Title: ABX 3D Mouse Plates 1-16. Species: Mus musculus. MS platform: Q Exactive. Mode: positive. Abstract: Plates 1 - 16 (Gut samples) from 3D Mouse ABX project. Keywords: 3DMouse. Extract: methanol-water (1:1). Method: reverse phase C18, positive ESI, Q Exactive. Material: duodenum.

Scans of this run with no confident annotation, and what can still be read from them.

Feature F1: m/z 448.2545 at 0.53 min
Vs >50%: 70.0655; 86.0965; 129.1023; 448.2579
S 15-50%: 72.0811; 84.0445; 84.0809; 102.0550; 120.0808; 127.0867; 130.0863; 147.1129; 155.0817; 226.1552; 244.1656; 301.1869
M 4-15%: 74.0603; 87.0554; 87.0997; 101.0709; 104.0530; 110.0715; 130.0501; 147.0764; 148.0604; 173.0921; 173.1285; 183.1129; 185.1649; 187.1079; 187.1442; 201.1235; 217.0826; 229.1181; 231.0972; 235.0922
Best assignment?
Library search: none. Formula: undetermined. By mass alone: 173.0921 C7H13N2O3+, 155.0817 C7H11N2O2+, 147.1129 C6H15N2O2+, 147.0764 C5H11N2O3+, 130.0863 C6H12NO2+, 130.0501 C5H8NO3+, 127.0867 C6H11N2O+, 120.0808 C8H10N+, 110.0715 C5H8N3+, 102.0550 C4H8NO2+, 101.0709 C4H9N2O+, 87.0554 C3H7N2O+, 86.0965 C5H12N+, 84.0809 C5H10N+, 84.0445 C4H6NO+, 74.0603 C3H8NO+, 72.0811 C4H10N+, 70.0655 C4H8N+.

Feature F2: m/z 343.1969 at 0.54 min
Vs >50%: 70.0655 [C4H8N+]
S 15-50%: 72.0811 [C4H10N+]; 84.0809 [C5H10N+]; 86.0966 [C5H12N+]; 110.0714 [C5H8N3+]; 116.0707 [C5H10NO2+]; 129.1023
M 4-15%: 84.0446 [C4H6NO+]; 102.0550 [C4H8NO2+]; 115.0866 [C5H11N2O+]; 130.0500 [C5H8NO3+]; 141.1025 [C7H13N2O+]; 156.0767 [C6H10N3O2+ loss of C9H17NO3]; 169.0973 [C8H13N2O2+ loss of C7H14N2O3]; 183.1131 [C9H15N2O2+ loss of C6H12N2O3]; 183.1494 [C10H19N2O+ loss of C5H8N2O4]; 187.1080 [C8H15N2O3+ loss of C7H12N2O2]; 211.1436 [C11H19N2O2+ loss of C4H8N2O3]; 213.0871 [C9H13N2O4+ loss of C6H14N2O]; 215.1395 [C10H19N2O3+ loss of C5H8N2O2]; 226.1190 [C10H16N3O3+ loss of C5H11NO2]; 228.1345 [C10H18N3O3+ loss of C5H9NO2]; 230.1135 [C9H16N3O4+ loss of C6H11NO]; 343.2015 [C15H27N4O5+ (precursor)]
W <4%: 74.0603; 83.0604; 88.0395; 101.0710; 101.1073; 111.0749; 173.0925; 196.0602; 199.1076; 229.1184; 244.1291; 326.1699
Annotation?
Tentatively Leu-Asn-Pro, CC(C)CC(N)C(=O)NC(CC(N)=O)C(=O)N1CCCC1C(=O)O or a related isomer (C15H26N4O5, [M+H]+). Confidence 0.52.
Possible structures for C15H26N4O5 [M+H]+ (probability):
  Leu-Asn-Pro, CC(C)CC(N)C(=O)NC(CC(N)=O)C(=O)N1CCCC1C(=O)O: 0.38
  Ile-Asn-Pro, CCC(C)C(N)C(=O)NC(CC(N)=O)C(=O)N1CCCC1C(=O)O: 0.07
  other: 0.55

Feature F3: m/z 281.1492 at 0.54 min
Vs >50%: 136.0758 [C8H10NO+ loss of C6H11NO3]
S 15-50%: 72.0811 [C4H10N+]
M 4-15%: 119.0492 [C8H7O+ loss of C6H14N2O3]; 120.0809 [C8H10N+ loss of C6H11NO4]; 182.0813 [C9H12NO3+ loss of C5H9NO]; 281.1495 [C14H21N2O4+ (precursor)]
W <4%: 55.0547; 86.0965; 91.0543; 121.0649; 129.1023; 137.0793; 165.0548; 235.1445
Identity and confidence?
Tentatively Val-Tyr, CC(C)C(N)C(=O)NC(Cc1ccc(O)cc1)C(=O)O or a related isomer (C14H20N2O4, [M+H]+). Class: Carboxylic acids and derivatives. Confidence 0.69.
Possible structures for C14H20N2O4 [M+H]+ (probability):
  Val-Tyr, CC(C)C(N)C(=O)NC(Cc1ccc(O)cc1)C(=O)O: 0.22
  Tyrosyl-Valine, CC(C)C(NC(=O)C(N)Cc1ccc(O)cc1)C(=O)O: 0.05
  other: 0.73

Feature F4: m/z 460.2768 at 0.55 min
Vs >50%: 72.0811 [C4H10N+]; 84.0810 [C5H10N+]; 86.0966 [C5H12N+]; 129.1023
S 15-50%: 70.0655 [C4H8N+]; 84.0446 [C4H6NO+]; 101.0711 [C4H9N2O+]; 102.0551 [C4H8NO2+]; 126.0914 [C7H12NO+]; 130.0500 [C5H8NO3+]; 143.1180 [C7H15N2O+]; 147.0765 [C5H11N2O3+]; 189.1234 [C8H17N2O3+]; 201.0871 [C8H13N2O4+]; 290.1710 [C12H24N3O5+ loss of C8H14N2O2]
M 4-15%: 74.0604 [C3H8NO+]; 87.0553 [C3H7N2O+]; 110.0715 [C5H8N3+]; 129.0659 [C5H9N2O2+]; 147.1130 [C6H15N2O2+]; 148.0605 [C5H10NO4+]; 157.0977 [C7H13N2O2+]; 157.1339 [C8H17N2O+]; 171.1128 [C8H15N2O2+]; 173.0925 [C7H13N2O3+]; 185.1653 [C10H21N2O+]; 186.0874 [C7H12N3O3+]; 187.1075 [C8H15N2O3+]; 214.1552 [C10H20N3O2+]; 215.1390 [C10H19N2O3+]; 217.1183 [C9H17N2O4+]; 219.0977 [C8H15N2O5+]; 229.1187 [C10H17N2O4+]; 230.1133 [C9H16N3O4+]; 242.1500 [C11H20N3O3+]; 248.1242 [C9H18N3O5+]
Which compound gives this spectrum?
Ion formula probably C20H38N5O7+. This ion alone may not settle the call. Confidence 0.89.

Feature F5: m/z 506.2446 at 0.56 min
Vs >50%: 70.0655 [C4H8N+]; 72.0811 [C4H10N+]; 86.0966 [C5H12N+]
S 15-50%: 74.0603 [C3H8NO+]; 84.0445 [C4H6NO+]; 84.0810 [C5H10N+]; 102.0550 [C4H8NO2+]; 129.1022; 131.0817 [C5H11N2O2+]; 159.0766 [C6H11N2O3+]; 187.1442 [C9H19N2O2+]; 201.1233 [C9H17N2O3+]; 215.1395 [C10H19N2O3+]; 242.1130 [C10H16N3O4+]
M 4-15%: 60.0449 [C2H6NO+]; 104.0530; 110.0712 [C5H8N3+]; 118.0863 [C5H12NO2+]; 130.0497 [C5H8NO3+]; 134.0450 [C4H8NO4+]; 136.0762 [C8H10NO+]; 141.1024 [C7H13N2O+]; 143.1180 [C7H15N2O+]; 157.1339 [C8H17N2O+]; 169.0978 [C8H13N2O2+]; 169.1333 [C9H17N2O+]; 183.1129 [C9H15N2O2+]; 189.0873 [C7H13N2O4+]; 197.1292 [C10H17N2O2+]; 217.0815 [C8H13N2O5+]; 229.1179 [C10H17N2O4+]; 241.0824 [C10H13N2O5+]; 245.0766 [C9H13N2O6+]; 260.1248 [C10H18N3O5+]; 288.1188 [C11H18N3O6+]; 302.1346 [C12H20N3O6+]
Annotation?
Ion formula probably C20H36N5O10+. Confidence 0.65.

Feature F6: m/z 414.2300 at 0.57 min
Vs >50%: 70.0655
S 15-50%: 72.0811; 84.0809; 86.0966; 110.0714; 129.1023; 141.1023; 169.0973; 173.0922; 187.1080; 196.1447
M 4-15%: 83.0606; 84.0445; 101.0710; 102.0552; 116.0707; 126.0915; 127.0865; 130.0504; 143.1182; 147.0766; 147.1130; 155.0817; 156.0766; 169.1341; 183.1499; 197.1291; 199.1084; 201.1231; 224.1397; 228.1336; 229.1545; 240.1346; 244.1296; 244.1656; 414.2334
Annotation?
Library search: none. Formula: undetermined. By mass alone: 173.0922 C7H13N2O3+, 169.1341 C9H17N2O+, 169.0973 C8H13N2O2+, 156.0766 C6H10N3O2+, 155.0817 C7H11N2O2+, 147.1130 C6H15N2O2+, 147.0766 C5H11N2O3+, 143.1182 C7H15N2O+, 141.1023 C7H13N2O+, 130.0504 C5H8NO3+, 126.0915 C7H12NO+, 116.0707 C5H10NO2+, 110.0714 C5H8N3+, 102.0552 C4H8NO2+, 101.0710 C4H9N2O+, 86.0966 C5H12N+, 84.0809 C5H10N+, 84.0445 C4H6NO+, 83.0606 C4H7N2+, 72.0811 C4H10N+, 70.0655 C4H8N+.

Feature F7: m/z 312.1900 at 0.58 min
Vs >50%: 70.0655 [C4H8N+]; 215.1393 [C10H19N2O3+ loss of C5H7NO]
S 15-50%: 136.0758 [C8H10NO+ loss of C7H16N2O3]; 312.1909 [C15H26N3O4+ (precursor)]
M 4-15%: 72.0811 [C4H10N+]; 84.0445 [C4H6NO+]; 84.0809 [C5H10N+]; 86.0965 [C5H12N+]; 98.0601 [C5H8NO+]; 110.0714 [C5H8N3+]; 126.0551 [C6H8NO2+ loss of C9H18N2O2]; 129.1024; 156.0770 [C6H10N3O2+ loss of C9H16O2]; 165.0547 [C9H9O3+ loss of C6H17N3O]; 166.0583; 180.0882; 182.0812 [C9H12NO3+ loss of C6H14N2O]; 196.1444 [C10H18N3O+ loss of C5H8O3]
W <4%: 71.0688; 83.0606; 120.0811; 123.0443; 130.0499; 137.0791; 147.0444; 167.1180; 169.1332; 183.0837; 195.1126; 213.1228; 214.1257; 216.1433; 224.1390
Identity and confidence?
Ion C15H26N3O4+, likely [M+H]+ of C15H25N3O4; structure open. Confidence 0.76.

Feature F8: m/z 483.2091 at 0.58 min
Vs >50%: 120.0809 [C8H10N+]
S 15-50%: 70.0655 [C4H8N+]; 72.0812 [C4H10N+]; 74.0603 [C3H8NO+]; 84.0446 [C4H6NO+]; 84.0810 [C5H10N+]; 86.0965 [C5H12N+]; 102.0552 [C4H8NO2+]; 110.0714 [C5H8N3+]; 129.1026; 136.0759 [C8H10NO+]; 156.0771 [C6H10N3O2+]; 176.1074 [C11H14NO+]; 189.0869 [C7H13N2O4+]; 207.0981 [C7H15N2O5+]; 249.1236 [C13H17N2O3+]
M 4-15%: 60.0449 [C2H6NO+]; 130.0502 [C5H8NO3+]; 130.0863 [C6H12NO2+]; 142.0475; 171.0767 [C7H11N2O3+]; 185.0925 [C8H13N2O3+]; 186.0916 [C12H12NO+]; 187.1081 [C8H15N2O3+]; 203.1034 [C8H15N2O4+]; 217.0824 [C8H13N2O5+]; 221.1297 [C12H17N2O2+]; 231.1150; 235.0922 [C8H15N2O6+]; 277.1185 [C14H17N2O4+]; 312.1521; 318.1321
W <4%: 87.0555; 88.0394; 101.0709; 129.0662
What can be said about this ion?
Ion C21H31N4O9+, likely [M+H]+ of C21H30N4O9; structure open. Class: Polypeptides. Confidence 0.89.
Possible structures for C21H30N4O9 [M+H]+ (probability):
  CC(O)C(NC(=O)C(CCC(=O)O)NC(=O)C(N)Cc1ccccc1)C(=O)NC(CO)C(=O)O (in silico): 0.09
  CC(O)C(NC(=O)C(N)Cc1ccccc1)C(=O)NC(CCC(=O)O)C(=O)NC(CO)C(=O)O (in silico): 0.05
  other: 0.86

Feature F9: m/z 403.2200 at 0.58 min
Vs >50%: 86.0965 [C5H12N+]
S 15-50%: 70.0655 [C4H8N+]; 72.0811 [C4H10N+]; 84.0809 [C5H10N+]; 116.0708 [C5H10NO2+]; 129.1023; 148.0607 [C5H10NO4+]; 157.1337 [C8H17N2O+]; 175.1194 [C6H15N4O2+]; 185.1285 [C9H17N2O2+]; 185.1650 [C10H21N2O+]; 215.1392 [C10H19N2O3+ loss of C7H12N2O4]; 219.0981 [C8H15N2O5+ loss of C9H16N2O2]
M 4-15%: 60.0449 [C2H6NO+]; 74.0604 [C3H8NO+]; 84.0445 [C4H6NO+]; 87.0556 [C3H7N2O+]; 90.0549 [C3H8NO2+]; 101.0710 [C4H9N2O+]; 102.0550 [C4H8NO2+]; 110.0714 [C5H8N3+]; 130.0497 [C5H8NO3+]; 143.1178 [C7H15N2O+]; 157.0974 [C7H13N2O2+]; 159.1128 [C7H15N2O2+]; 161.0921 [C6H13N2O3+]; 173.1287 [C8H17N2O2+]; 187.1079 [C8H15N2O3+]; 200.1028 [C8H14N3O3+]; 201.0873 [C8H13N2O4+]; 201.1228 [C9H17N2O3+]; 213.1591; 217.1186 [C9H17N2O4+ loss of C8H14N2O3]; 243.1328; 288.2028; 403.2235 [C17H31N4O7+ (precursor)]
Identity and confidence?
Ion formula probably C17H31N4O7+. Confidence 0.53.

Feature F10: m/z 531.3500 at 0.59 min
Vs >50%: 84.0809 [C5H10N+]; 86.0966 [C5H12N+]; 129.1023
S 15-50%: 70.0655 [C4H8N+]; 72.0811 [C4H10N+]; 183.1490 [C10H19N2O+]; 191.1022 [C7H15N2O4+]; 197.1646 [C11H21N2O+]; 215.1393 [C10H19N2O3+]; 531.3573
M 4-15%: 74.0603 [C3H8NO+]; 84.0446 [C4H6NO+]; 101.0711 [C4H9N2O+]; 101.1075 [C5H13N2+]; 102.0550 [C4H8NO2+]; 110.0715 [C5H8N3+]; 126.0916 [C7H12NO+]; 130.0501 [C5H8NO3+]; 143.1180 [C7H15N2O+]; 147.0764 [C5H11N2O3+]; 155.0818 [C7H11N2O2+]; 157.1336 [C8H17N2O+]; 173.0922 [C7H13N2O3+]; 185.1290 [C9H17N2O2+]; 185.1647 [C10H21N2O+]; 187.0715 [C7H11N2O4+]; 187.1082 [C8H15N2O3+]; 187.1442 [C9H19N2O2+]; 201.0867 [C8H13N2O4+]; 210.1606 [C11H20N3O+]; 226.1191 [C10H16N3O3+]; 228.1709 [C11H22N3O2+]; 272.1252 [C11H18N3O5+]; 286.1402 [C12H20N3O5+]; 323.2450 [C17H31N4O2+]; 341.2552 [C17H33N4O3+ loss of C7H14N2O4]
What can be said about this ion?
Ion C24H47N6O7+, likely [M+H]+ of C24H46N6O7; structure open. Class: Carboxylic acids and derivatives. Confidence 0.80.

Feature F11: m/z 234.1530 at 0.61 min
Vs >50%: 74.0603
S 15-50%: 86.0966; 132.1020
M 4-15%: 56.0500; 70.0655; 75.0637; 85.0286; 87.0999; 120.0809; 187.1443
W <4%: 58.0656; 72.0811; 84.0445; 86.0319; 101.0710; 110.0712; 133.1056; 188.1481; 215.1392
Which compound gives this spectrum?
Ion C10H21N2O4+, likely [M+H]+ of C10H20N2O4; structure open. Class: Carboxylic acids and derivatives. The selected precursor is its M+1 isotope peak. Confidence 0.93.

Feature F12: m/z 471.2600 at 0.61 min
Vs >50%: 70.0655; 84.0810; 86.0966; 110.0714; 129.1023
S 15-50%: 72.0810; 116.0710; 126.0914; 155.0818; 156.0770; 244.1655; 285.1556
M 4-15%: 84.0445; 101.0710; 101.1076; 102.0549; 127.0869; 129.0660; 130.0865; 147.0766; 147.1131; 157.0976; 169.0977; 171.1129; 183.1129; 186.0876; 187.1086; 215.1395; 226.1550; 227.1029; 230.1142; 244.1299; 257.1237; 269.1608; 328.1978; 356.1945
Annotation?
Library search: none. Tentative formulas, best first: C25H35N4O5+, score 0.19. By mass alone: 169.0977 C8H13N2O2+, 157.0976 C7H13N2O2+, 156.0770 C6H10N3O2+, 155.0818 C7H11N2O2+, 147.1131 C6H15N2O2+, 147.0766 C5H11N2O3+, 130.0865 C6H12NO2+, 129.0660 C5H9N2O2+, 127.0869 C6H11N2O+, 126.0914 C7H12NO+, 116.0710 C5H10NO2+, 110.0714 C5H8N3+, 102.0549 C4H8NO2+, 101.1076 C5H13N2+, 101.0710 C4H9N2O+, 86.0966 C5H12N+, 84.0810 C5H10N+, 84.0445 C4H6NO+, 72.0810 C4H10N+, 70.0655 C4H8N+.

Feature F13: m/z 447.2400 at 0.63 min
Vs >50%: 86.0966 [C5H12N+]
S 15-50%: 70.0655 [C4H8N+]; 72.0811 [C4H10N+]; 84.0446 [C4H6NO+]; 84.0810 [C5H10N+]; 129.1024; 185.1652 [C10H21N2O+]; 235.0927
M 4-15%: 60.0449 [C2H6NO+]; 74.0604 [C3H8NO+]; 87.0553 [C3H7N2O+]; 102.0552 [C4H8NO2+]; 110.0715 [C5H8N3+]; 120.0809 [C8H10N+]; 129.0664 [C5H9N2O2+]; 130.0503 [C5H8NO3+]; 141.1028 [C7H13N2O+]; 143.1183 [C7H15N2O+]; 147.1131 [C6H15N2O2+]; 148.0606 [C5H10NO4+]; 159.0922 [C10H11N2+]; 169.0972 [C8H13N2O2+]; 171.1135 [C8H15N2O2+]; 173.0927 [C7H13N2O3+]; 173.1289 [C8H17N2O2+]; 187.0716 [C7H11N2O4+]; 187.1080 [C8H15N2O3+]; 197.1280 [C10H17N2O2+]; 201.0874 [C8H13N2O4+]; 201.1236 [C9H17N2O3+]; 213.1595 [C11H21N2O2+]; 215.1392 [C10H19N2O3+]; 217.0827; 229.1187 [C10H17N2O4+]; 259.0927; 261.1435
Identity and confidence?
Ion formula probably C18H35N6O5S+. This spectrum alone may not be enough to confirm it. Confidence 0.55.

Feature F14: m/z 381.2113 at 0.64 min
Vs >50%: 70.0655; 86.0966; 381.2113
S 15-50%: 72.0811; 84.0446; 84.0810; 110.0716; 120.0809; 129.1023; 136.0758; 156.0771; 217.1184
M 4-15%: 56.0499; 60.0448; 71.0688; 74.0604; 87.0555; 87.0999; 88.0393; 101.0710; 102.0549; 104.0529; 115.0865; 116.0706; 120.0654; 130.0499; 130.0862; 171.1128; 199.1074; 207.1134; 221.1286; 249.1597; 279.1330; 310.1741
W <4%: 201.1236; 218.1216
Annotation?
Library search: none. Formula: undetermined. By mass alone: 156.0771 C6H10N3O2+, 136.0758 C8H10NO+, 130.0499 C5H8NO3+, 120.0809 C8H10N+, 120.0654 C4H10NO3+, 116.0706 C5H10NO2+, 115.0865 C5H11N2O+, 110.0716 C5H8N3+, 102.0549 C4H8NO2+, 101.0710 C4H9N2O+, 88.0393 C3H6NO2+, 87.0555 C3H7N2O+, 86.0966 C5H12N+, 84.0810 C5H10N+, 84.0446 C4H6NO+, 74.0604 C3H8NO+, 72.0811 C4H10N+, 70.0655 C4H8N+, 60.0448 C2H6NO+, 56.0499 C3H6N+.

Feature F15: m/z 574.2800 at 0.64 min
Vs >50%: 70.0655 [C4H8N+]; 86.0967 [C5H12N+]; 129.1023
S 15-50%: 72.0811 [C4H10N+]; 84.0446 [C4H6NO+]; 84.0811 [C5H10N+]; 101.0712 [C4H9N2O+]; 102.0552 [C4H8NO2+]; 110.0715 [C5H8N3+]; 147.0768 [C5H11N2O3+]; 200.1399 [C9H18N3O2+]; 201.1240 [C9H17N2O3+]; 258.1089 [C10H16N3O5+]
M 4-15%: 87.0555 [C3H7N2O+]; 90.0554 [C3H8NO2+]; 129.0657 [C5H9N2O2+]; 130.0497 [C5H8NO3+]; 155.0816 [C7H11N2O2+]; 155.1178 [C8H15N2O+]; 157.0977 [C7H13N2O2+]; 167.0815 [C8H11N2O2+]; 173.1284 [C8H17N2O2+]; 183.1134 [C9H15N2O2+]; 185.0938; 186.0885 [C7H12N3O3+]; 187.0722; 197.1284 [C10H17N2O2+]; 212.1033 [C9H14N3O3+]; 213.0870 [C9H13N2O4+]; 215.1393 [C10H19N2O3+]; 217.1189 [C9H17N2O4+]; 228.1343 [C10H18N3O3+]; 229.1188 [C10H17N2O4+]; 240.0989; 241.0822 [C10H13N2O5+]; 329.1460
What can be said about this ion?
Ion formula probably C23H40N7O10+. This ion alone may not settle the call. Confidence 0.69.
